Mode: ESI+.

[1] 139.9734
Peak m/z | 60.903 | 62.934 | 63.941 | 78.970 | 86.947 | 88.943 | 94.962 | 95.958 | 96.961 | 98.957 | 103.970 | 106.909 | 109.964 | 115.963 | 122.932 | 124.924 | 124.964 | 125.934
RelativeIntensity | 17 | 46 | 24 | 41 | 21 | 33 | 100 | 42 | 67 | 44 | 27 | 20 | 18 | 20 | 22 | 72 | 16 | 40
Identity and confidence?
Likely inorganic or metal-containing ion. Elutes at 108 s.

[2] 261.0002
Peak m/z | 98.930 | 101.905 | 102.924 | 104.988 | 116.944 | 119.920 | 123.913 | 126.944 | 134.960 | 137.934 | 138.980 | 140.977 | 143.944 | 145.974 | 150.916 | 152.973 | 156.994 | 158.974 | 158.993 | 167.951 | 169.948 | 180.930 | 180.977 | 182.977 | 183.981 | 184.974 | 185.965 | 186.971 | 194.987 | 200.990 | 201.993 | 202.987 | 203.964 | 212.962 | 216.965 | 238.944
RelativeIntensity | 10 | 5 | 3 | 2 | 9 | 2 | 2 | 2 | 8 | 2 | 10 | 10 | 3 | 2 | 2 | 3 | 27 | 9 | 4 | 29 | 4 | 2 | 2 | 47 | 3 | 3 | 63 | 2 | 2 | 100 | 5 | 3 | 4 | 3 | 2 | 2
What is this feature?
Likely inorganic or metal-containing ion. Elutes at 109 s.

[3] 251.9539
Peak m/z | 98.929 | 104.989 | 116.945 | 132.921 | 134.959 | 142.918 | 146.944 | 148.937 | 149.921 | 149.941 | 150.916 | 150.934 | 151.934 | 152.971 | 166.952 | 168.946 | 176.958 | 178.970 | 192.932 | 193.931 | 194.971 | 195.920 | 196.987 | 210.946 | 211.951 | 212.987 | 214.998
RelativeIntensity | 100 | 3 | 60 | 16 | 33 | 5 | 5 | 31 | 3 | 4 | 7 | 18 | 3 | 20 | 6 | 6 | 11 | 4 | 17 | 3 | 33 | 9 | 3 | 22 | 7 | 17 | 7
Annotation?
Likely inorganic or metal-containing ion. Elutes at 107 s.

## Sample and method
Mass spectrometer: impact HD
Extract: 50% methanol-water
Medium: diluted BHI
Run type: medium control
Treatment: coffee extract
Time: 48 h
Setting: anaerobic
Study: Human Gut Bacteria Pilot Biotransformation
Keywords: Anaerobic bacteria, human gut microbiome
